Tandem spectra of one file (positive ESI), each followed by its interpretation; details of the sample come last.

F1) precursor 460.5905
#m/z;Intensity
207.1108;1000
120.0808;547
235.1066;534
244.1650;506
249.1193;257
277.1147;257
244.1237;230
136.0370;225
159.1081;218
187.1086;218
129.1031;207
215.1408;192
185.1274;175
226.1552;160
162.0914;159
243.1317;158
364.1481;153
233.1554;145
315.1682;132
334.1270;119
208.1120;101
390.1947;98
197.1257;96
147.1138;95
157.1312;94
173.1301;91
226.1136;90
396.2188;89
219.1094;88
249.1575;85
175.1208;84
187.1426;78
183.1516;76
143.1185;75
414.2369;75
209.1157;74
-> By mass alone: 129.1031 C6H13N2O+, 120.0808 C8H10N+. Possible markers: 120.0808 (phenylalanine immonium). Observed at 3.9 min.

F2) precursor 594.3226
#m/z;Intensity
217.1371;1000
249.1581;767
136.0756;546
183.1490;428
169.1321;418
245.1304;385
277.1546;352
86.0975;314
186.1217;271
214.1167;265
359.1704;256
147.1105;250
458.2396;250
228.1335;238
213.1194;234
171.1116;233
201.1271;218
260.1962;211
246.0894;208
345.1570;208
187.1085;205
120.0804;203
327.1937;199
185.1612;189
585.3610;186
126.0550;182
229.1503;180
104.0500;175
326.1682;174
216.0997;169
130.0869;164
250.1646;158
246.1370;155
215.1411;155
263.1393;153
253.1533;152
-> By mass alone: 104.0500 C7H6N+, 86.0975 C5H12N+. Possible markers: 86.0975 (leucine or isoleucine immonium). Observed at 3.6 min.

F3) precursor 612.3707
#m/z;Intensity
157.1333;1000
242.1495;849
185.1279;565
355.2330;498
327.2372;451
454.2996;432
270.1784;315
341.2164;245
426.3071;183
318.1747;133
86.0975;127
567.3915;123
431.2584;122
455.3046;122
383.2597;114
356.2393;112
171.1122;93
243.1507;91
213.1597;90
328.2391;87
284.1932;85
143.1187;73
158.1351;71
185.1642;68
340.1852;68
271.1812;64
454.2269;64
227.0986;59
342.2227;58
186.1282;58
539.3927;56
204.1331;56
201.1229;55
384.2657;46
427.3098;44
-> Ion C28H50N7O8+, likely [M+H]+ of C28H49N7O8; structure open. A better scan would help confirm this. Estimated probability 0.72. Observed at 4.0 min.
Peaks: 86.0975 C5H12N+; 143.1187 C7H15N2O+; 157.1333 C8H17N2O+; 171.1122 C8H15N2O2+; 185.1279 C9H17N2O2+; 186.1282 C13H16N+; 201.1229 C9H17N2O3+; 213.1597 C11H21N2O2+; 227.0986 C5H15N4O6+; 242.1495 C11H20N3O3+; 270.1784 C8H24N5O5+; 284.1932 C9H26N5O5+; 318.1747 C7H24N7O7+; 454.2269 C20H32N5O7+; 454.2996 C17H40N7O7+

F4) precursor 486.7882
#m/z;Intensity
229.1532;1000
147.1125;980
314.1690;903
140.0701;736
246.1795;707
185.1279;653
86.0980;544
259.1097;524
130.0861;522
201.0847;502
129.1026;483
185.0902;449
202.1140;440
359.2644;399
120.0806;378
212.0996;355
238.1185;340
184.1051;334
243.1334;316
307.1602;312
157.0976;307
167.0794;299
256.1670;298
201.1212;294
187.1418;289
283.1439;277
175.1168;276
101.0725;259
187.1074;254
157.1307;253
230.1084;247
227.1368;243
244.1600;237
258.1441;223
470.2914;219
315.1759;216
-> By mass alone: 147.1125 C6H15N2O2+. Observed at 3.6 min.

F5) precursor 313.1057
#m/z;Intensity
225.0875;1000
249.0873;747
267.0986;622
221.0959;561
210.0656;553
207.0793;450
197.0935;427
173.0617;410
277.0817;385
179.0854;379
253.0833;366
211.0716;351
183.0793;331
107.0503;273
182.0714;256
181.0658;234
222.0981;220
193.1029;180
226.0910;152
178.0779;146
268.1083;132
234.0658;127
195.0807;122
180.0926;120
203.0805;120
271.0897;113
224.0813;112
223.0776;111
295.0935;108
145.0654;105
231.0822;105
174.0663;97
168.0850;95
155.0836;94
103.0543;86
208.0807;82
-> The ion is C18H17O5+. A better scan would help confirm this. Observed at 4.1 min.

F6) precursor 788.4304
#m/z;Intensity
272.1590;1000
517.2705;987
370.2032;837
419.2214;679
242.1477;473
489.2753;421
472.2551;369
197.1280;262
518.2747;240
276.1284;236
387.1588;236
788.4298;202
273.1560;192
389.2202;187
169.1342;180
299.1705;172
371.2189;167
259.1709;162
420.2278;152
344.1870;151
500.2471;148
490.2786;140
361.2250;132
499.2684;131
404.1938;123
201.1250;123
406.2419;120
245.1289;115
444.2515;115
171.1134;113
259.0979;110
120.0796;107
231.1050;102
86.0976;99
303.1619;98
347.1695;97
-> By mass alone: 86.0976 C5H12N+. Observed at 3.9 min.

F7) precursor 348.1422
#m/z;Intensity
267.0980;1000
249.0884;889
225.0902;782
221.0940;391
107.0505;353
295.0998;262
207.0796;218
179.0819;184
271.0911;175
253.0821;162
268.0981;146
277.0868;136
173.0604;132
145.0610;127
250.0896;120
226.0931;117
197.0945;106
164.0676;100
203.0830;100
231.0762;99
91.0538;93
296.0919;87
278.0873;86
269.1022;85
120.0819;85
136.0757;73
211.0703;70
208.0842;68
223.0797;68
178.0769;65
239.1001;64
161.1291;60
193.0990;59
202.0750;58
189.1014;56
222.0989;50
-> The ion is C18H22NO6+. A better scan would help confirm this. Much of the strong signal is not assigned to this ion. Observed at 4.1 min.

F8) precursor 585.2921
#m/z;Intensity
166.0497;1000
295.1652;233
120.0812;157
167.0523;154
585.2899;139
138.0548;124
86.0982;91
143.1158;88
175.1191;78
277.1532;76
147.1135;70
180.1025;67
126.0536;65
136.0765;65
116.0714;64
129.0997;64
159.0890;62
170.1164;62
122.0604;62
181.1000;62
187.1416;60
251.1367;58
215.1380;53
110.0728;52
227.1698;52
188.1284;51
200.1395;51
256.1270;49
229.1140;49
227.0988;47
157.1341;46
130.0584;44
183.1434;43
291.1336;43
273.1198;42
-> By mass alone: 120.0812 C8H10N+, 116.0714 C5H10NO2+. Possible markers: 120.0812 (phenylalanine immonium). Observed at 3.9 min.

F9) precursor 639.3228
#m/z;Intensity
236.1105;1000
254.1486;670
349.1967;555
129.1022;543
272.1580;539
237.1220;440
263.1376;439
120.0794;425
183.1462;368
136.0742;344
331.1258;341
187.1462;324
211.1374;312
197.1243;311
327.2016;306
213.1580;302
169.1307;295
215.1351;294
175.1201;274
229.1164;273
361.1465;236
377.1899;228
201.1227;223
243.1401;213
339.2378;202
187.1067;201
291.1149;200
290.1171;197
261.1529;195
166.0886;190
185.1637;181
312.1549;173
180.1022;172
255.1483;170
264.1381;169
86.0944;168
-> Best ion formula, uncertain: C30H47N4O11+. A better scan would help confirm this. Estimated probability 0.60. Observed at 3.8 min.
Peaks: 129.1022 C6H13N2O+; 175.1201 C6H15N4O2+; 180.1022 C10H14NO2+; 187.1067 C8H15N2O3+; 197.1243 C5H17N4O4+; 201.1227 C9H17N2O3+; 229.1164 C5H17N4O6+; 243.1401 C16H19O2+; 255.1483 C16H19N2O+; 290.1171 C19H16NO2+; 312.1549 C14H22N3O5+; 361.1465 C11H25N2O11+
Candidates for C30H46N4O11 [M+H]+, with the chance of each: CC(C)CC(NC(=O)C(NCC(=O)C(O)C(O)C(O)CO)C(C)O)C(=O)NC(Cc1ccccc1)C(=O)N1CCCC1C(=O)O (in silico), p=0.05; CCC(C)C(NC(=O)C(NCC(=O)C(O)C(O)C(O)CO)C(C)O)C(=O)NC(Cc1ccccc1)C(=O)N1CCCC1C(=O)O (in silico), p=0.05; something else, p=0.90

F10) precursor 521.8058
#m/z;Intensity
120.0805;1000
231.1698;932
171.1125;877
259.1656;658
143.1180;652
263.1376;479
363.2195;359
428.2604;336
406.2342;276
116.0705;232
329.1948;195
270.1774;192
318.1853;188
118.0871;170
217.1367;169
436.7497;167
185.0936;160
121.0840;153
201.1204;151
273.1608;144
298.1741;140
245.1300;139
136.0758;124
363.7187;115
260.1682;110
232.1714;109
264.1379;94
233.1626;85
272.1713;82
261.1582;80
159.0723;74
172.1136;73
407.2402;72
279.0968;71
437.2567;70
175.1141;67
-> By mass alone: 118.0871 C5H12NO2+, 116.0705 C5H10NO2+. Observed at 3.8 min.

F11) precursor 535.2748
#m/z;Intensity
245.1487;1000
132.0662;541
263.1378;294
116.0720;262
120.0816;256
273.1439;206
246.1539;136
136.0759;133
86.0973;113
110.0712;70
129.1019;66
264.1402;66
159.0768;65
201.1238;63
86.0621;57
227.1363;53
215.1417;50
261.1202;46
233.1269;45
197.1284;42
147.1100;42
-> Best ion formula, uncertain: C26H39N4O8+. Estimated probability 0.69. Observed at 3.7 min.
Peaks: 86.0973 C5H12N+; 110.0712 C5H8N3+; 116.0720 C5H10NO2+; 120.0816 C8H10N+; 129.1019 C6H13N2O+; 132.0662 C5H10NO3+; 136.0759 C8H10NO+; 159.0768 C6H11N2O3+; 197.1284 C10H17N2O2+; 201.1238 C9H17N2O3+; 227.1363 C6H19N4O5+; 245.1487 C11H21N2O4+; 261.1202 C9H17N4O5+; 263.1378 C14H19N2O3+; 273.1439 C12H21N2O5+

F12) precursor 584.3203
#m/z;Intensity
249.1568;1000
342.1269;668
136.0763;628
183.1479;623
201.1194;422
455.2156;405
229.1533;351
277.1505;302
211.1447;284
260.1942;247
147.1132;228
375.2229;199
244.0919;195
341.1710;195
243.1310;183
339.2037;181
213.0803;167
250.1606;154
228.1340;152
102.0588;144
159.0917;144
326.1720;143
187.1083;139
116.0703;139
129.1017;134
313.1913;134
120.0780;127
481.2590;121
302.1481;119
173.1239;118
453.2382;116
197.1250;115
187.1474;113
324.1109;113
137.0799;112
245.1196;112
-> By mass alone: 159.0917 C10H11N2+, 116.0703 C5H10NO2+. Observed at 3.6 min.

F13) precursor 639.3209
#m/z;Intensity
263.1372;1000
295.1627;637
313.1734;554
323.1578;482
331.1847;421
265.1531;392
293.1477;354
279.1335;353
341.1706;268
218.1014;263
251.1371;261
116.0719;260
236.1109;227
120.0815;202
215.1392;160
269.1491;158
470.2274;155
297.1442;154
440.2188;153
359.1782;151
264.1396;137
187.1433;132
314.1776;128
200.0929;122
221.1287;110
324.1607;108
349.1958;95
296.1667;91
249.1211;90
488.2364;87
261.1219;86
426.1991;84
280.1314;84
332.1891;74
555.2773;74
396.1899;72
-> Best ion formula, uncertain: C30H47N4O11+. Estimated probability 0.64. Observed at 3.6 min.
Peaks: 116.0719 C5H10NO2+; 120.0815 C8H10N+; 187.1433 C9H19N2O2+; 200.0929 C9H14NO4+; 215.1392 C10H19N2O3+; 221.1287 C12H17N2O2+; 269.1491 C13H21N2O4+; 279.1335 C14H19N2O4+; 295.1627 C10H23N4O6+; 297.1442 C14H21N2O5+; 313.1734 C10H25N4O7+; 323.1578 C11H23N4O7+; 341.1706 C16H25N2O6+; 359.1782 C11H27N4O9+; 426.1991 C17H32NO11+; 555.2773 C28H43O11+
Candidates for C30H46N4O11 [M+H]+, with the chance of each: CC(C)CC(NC(=O)C(NCC(=O)C(O)C(O)C(O)CO)C(C)O)C(=O)NC(Cc1ccccc1)C(=O)N1CCCC1C(=O)O (in silico), p=0.14; something else, p=0.86

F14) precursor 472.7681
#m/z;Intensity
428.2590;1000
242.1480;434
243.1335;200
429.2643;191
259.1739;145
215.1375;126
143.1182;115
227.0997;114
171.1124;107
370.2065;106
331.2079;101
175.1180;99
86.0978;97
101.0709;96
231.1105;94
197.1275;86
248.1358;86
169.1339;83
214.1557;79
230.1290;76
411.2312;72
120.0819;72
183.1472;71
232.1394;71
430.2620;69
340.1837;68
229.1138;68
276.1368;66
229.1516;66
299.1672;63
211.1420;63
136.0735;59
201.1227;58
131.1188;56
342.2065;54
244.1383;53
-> By mass alone: 131.1188 C6H15N2O+, 120.0819 C8H10N+, 101.0709 C4H9N2O+, 86.0978 C5H12N+. Observed at 3.6 min.

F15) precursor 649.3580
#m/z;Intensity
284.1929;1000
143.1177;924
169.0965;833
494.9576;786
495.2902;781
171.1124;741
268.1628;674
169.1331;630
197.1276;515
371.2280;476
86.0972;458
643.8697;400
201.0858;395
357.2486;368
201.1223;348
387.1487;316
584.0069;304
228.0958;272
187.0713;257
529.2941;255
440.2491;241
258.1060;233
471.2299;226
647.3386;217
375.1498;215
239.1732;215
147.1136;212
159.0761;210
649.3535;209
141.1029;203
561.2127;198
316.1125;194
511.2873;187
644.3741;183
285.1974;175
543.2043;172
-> By mass alone: 86.0972 C5H12N+. Possible markers: 86.0972 (leucine or isoleucine immonium). Observed at 3.7 min.

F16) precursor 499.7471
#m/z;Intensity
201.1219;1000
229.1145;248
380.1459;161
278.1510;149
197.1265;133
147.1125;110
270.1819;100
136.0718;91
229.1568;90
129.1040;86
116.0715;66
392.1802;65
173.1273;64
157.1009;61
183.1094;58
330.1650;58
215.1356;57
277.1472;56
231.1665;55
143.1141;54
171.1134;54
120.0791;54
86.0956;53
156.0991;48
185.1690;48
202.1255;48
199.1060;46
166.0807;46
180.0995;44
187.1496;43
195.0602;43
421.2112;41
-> By mass alone: 147.1125 C6H15N2O2+, 116.0715 C5H10NO2+, 86.0956 C5H12N+. Observed at 3.9 min.

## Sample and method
Organism or sample type: Mus musculus
Acquired on: maXis 4G
Sample metadata: treatment: vehicle; material: caecum; extract: methanol-water (7:3)
Data set: Bile acids gavage experiment
Repository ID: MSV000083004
